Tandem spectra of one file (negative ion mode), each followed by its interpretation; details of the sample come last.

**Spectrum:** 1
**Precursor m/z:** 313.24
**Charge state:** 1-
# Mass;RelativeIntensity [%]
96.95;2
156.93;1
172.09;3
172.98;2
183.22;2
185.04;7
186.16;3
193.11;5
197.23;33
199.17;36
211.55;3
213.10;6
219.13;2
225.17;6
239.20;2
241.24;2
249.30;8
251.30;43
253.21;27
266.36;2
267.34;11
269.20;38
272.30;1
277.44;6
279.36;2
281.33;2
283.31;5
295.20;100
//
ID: Best ion formula, uncertain: C18H33O4-. This spectrum alone may not be enough to confirm it. RT = 88.3 min CE 35.

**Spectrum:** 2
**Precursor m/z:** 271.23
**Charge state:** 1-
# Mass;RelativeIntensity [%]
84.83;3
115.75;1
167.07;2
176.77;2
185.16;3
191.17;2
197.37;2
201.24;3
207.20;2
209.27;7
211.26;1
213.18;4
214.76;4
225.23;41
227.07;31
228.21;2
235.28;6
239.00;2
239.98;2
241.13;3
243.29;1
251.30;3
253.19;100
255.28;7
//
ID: Best ion formula, uncertain: C16H31O3-. This spectrum alone may not be enough to confirm it. RT = 88.3 min CE 35.

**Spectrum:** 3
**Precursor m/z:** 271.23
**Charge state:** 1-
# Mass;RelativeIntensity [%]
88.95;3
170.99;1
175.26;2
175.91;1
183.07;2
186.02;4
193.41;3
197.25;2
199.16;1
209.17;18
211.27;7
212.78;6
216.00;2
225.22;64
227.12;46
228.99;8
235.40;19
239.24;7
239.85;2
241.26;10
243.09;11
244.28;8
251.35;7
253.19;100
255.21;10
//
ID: Best ion formula, uncertain: C16H31O3-. This spectrum alone may not be enough to confirm it. RT = 88.7 min CE 35.

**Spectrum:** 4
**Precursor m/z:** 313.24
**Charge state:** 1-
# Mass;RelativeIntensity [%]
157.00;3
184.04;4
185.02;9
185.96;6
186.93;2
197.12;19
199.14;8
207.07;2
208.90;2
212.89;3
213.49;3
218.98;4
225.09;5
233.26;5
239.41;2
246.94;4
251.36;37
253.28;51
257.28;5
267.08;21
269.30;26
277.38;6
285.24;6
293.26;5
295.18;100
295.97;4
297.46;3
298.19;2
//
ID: Best ion formula, uncertain: C18H33O4-. This spectrum alone may not be enough to confirm it. RT = 88.8 min CE 35.

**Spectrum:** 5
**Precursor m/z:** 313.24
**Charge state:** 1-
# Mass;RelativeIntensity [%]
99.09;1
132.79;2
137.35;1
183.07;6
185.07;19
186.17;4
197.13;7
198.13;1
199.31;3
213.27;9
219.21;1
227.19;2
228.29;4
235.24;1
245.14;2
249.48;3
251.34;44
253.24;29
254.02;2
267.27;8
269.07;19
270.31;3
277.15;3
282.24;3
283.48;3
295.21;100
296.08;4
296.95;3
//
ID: Best ion formula, uncertain: C18H33O4-. This spectrum alone may not be enough to confirm it. RT = 88.8 min CE 35.

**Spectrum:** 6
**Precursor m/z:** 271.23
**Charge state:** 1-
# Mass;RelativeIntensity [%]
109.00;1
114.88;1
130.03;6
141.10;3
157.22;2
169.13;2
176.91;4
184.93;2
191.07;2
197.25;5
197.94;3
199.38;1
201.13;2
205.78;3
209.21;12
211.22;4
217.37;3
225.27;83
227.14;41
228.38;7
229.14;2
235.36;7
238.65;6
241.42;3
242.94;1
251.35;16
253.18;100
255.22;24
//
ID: Best ion formula, uncertain: C16H31O3-. This spectrum alone may not be enough to confirm it. RT = 88.8 min CE 35.

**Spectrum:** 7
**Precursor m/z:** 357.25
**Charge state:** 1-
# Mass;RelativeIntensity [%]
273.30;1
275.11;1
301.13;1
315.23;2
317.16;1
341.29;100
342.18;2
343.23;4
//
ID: Best ion formula, uncertain: C23H33O3-. A better scan would help confirm this. RT = 89.0 min CE 35.

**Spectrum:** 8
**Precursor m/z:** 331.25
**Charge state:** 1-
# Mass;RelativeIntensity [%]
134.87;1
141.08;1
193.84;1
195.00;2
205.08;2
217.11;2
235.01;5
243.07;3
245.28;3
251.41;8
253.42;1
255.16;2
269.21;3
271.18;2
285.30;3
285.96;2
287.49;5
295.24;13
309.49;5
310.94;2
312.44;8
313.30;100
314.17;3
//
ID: Best ion formula, uncertain: C18H35O5-. This spectrum alone may not be enough to confirm it. RT = 89.0 min CE 35.

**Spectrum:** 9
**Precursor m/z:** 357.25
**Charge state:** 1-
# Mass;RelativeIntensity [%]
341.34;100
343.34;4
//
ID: Best ion formula, uncertain: C23H33O3-. A better scan would help confirm this. RT = 89.1 min CE 35.

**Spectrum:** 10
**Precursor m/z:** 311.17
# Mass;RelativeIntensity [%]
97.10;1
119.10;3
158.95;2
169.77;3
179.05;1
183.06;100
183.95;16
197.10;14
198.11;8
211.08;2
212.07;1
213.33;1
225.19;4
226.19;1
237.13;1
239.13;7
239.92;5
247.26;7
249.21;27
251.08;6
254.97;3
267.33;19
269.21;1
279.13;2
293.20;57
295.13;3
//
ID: Best ion formula, uncertain: C17H27O3S-. This spectrum alone may not be enough to confirm it. RT = 89.1 min CE 35.

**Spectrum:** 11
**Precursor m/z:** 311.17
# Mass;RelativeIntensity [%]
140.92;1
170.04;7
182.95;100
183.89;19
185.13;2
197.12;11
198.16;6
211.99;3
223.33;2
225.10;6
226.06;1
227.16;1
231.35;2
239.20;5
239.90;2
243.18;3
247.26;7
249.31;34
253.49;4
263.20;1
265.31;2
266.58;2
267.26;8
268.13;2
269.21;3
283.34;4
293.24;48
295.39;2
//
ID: Best ion formula, uncertain: C17H27O3S-. This spectrum alone may not be enough to confirm it. RT = 89.2 min CE 35.

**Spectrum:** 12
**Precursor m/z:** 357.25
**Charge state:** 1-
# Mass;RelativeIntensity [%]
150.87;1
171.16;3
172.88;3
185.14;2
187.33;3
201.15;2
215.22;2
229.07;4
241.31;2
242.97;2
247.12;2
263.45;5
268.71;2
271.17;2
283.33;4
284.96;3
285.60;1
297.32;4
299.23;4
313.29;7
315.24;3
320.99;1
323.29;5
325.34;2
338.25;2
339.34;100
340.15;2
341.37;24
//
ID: Best ion formula, uncertain: C23H33O3-. A better scan would help confirm this. RT = 89.2 min CE 35.

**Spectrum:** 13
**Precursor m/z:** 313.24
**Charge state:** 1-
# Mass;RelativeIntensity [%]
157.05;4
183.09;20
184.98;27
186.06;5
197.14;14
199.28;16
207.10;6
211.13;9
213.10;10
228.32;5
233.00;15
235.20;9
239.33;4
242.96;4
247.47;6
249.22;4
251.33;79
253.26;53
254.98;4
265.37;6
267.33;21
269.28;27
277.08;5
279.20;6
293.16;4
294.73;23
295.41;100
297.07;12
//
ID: Best ion formula, uncertain: C18H33O4-. This spectrum alone may not be enough to confirm it. RT = 89.2 min CE 35.

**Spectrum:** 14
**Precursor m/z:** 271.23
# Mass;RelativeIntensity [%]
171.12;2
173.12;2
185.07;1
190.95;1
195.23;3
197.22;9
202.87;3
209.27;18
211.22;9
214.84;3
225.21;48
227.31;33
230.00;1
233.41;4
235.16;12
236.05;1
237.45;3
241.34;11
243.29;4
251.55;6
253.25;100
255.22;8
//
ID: Best ion formula, uncertain: C16H31O3-. This spectrum alone may not be enough to confirm it. RT = 89.2 min CE 35.

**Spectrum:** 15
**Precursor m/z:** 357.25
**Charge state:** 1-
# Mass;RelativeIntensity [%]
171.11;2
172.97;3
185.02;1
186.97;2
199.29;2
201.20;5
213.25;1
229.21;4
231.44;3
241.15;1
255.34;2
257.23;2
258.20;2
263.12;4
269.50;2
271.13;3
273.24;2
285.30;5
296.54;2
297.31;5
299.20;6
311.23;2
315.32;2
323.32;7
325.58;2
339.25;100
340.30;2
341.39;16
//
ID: Best ion formula, uncertain: C23H33O3-. A better scan would help confirm this. RT = 89.2 min CE 35.

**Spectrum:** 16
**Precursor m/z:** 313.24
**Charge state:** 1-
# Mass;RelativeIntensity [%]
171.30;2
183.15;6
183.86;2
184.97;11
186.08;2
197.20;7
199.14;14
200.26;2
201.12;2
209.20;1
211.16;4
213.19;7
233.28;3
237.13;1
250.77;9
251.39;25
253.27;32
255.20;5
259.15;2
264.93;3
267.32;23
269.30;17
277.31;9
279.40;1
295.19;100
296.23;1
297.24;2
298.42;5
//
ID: Best ion formula, uncertain: C18H33O4-. This spectrum alone may not be enough to confirm it. RT = 89.2 min CE 35.

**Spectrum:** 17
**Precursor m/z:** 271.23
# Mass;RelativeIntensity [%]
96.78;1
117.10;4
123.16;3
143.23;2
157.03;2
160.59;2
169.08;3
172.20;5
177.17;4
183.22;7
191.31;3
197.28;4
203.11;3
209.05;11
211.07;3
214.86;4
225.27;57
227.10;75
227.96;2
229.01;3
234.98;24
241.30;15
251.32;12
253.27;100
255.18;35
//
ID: Best ion formula, uncertain: C16H31O3-. This spectrum alone may not be enough to confirm it. RT = 89.2 min CE 35.

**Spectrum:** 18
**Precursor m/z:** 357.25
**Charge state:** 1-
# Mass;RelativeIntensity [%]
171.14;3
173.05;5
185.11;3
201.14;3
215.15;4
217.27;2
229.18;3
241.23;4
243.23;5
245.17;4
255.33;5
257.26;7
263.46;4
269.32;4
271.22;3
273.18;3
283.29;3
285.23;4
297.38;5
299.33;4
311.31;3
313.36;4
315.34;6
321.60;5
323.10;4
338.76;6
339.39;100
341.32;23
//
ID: Best ion formula, uncertain: C23H33O3-. A better scan would help confirm this. RT = 89.3 min CE 35.

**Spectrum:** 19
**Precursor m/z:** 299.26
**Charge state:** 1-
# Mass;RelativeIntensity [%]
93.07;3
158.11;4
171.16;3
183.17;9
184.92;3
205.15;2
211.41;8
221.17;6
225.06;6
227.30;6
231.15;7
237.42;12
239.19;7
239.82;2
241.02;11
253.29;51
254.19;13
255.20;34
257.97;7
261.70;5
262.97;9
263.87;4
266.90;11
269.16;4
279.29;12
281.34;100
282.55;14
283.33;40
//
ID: Best ion formula, uncertain: C18H35O3-. This spectrum alone may not be enough to confirm it. RT = 89.3 min CE 35.

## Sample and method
MS platform: LTQ-FT (Thermo Fisher Scientific)
Sample: blank injection
Dataset: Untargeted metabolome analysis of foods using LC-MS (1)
